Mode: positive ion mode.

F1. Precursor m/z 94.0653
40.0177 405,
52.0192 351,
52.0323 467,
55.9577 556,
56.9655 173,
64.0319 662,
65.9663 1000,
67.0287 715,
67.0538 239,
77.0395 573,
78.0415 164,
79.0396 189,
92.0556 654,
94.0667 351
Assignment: Neutral losses: NH3 to 77.0395, HCN to 67.0538, C3H6 to 52.0192. By mass alone: 67.0538 C5H7+, 40.0177 C2H2N+.

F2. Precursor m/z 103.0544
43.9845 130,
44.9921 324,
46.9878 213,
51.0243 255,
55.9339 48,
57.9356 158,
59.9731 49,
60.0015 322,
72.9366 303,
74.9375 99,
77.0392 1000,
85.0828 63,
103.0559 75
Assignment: Best ion formula, uncertain: C8H7+. This spectrum alone may not be enough to confirm it. Some main peaks are unassigned, so the spectrum may be mixed.

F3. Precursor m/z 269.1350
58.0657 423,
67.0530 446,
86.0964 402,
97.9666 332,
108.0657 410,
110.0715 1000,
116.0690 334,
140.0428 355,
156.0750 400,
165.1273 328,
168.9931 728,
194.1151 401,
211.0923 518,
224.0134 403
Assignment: By mass alone: 108.0657 C3H10NO3+, 58.0657 C3H8N+.

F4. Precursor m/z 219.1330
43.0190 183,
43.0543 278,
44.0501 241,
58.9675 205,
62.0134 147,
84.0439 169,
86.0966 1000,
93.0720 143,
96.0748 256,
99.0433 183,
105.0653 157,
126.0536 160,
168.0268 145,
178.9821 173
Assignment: Tentatively Serylleucine, CC(C)CC(NC(=O)C(N)CO)C(=O)O or a related isomer (C9H18N2O4, [M+H]+). Class: Carboxylic acids and derivatives.
Fragment ions: 43.0543: C3H7+; 44.0501: C2H6N+; 84.0439: C4H6NO+; 86.0966: C5H12N+; 99.0433: C5H7O2+; 105.0653: C3H9N2O2+

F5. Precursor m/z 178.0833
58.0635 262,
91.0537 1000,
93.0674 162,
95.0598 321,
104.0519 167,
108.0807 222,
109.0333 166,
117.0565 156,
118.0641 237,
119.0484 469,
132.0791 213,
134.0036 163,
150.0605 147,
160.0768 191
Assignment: Neutral losses: CH2O2 to 132.0791. By mass alone: 108.0807 C7H10N+.

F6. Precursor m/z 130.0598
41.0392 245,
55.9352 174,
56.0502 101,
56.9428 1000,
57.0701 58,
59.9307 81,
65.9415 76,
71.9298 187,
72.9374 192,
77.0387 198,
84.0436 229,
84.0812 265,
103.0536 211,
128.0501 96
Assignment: By mass alone: 84.0436 C4H6NO+, 56.0502 C3H6N+. Possible markers: 84.0436 (glutamate or glutamine fragment).

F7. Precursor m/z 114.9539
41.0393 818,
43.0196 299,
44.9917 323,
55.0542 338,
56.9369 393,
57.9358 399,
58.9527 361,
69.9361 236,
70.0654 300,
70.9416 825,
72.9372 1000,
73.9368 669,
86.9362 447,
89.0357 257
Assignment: Unassigned.

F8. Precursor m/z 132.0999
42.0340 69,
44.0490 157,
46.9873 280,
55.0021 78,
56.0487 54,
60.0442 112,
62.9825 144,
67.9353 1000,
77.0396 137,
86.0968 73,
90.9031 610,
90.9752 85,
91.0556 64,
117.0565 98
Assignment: By mass alone: 60.0442 C2H6NO+, 56.0487 C3H6N+, 44.0490 C2H6N+.

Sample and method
Organism or sample type: Homo sapiens
Acquired on: 6545 Q-TOF LC/MS
Project: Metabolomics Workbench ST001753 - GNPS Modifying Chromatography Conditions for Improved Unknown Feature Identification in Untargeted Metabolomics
Keywords: GNPS
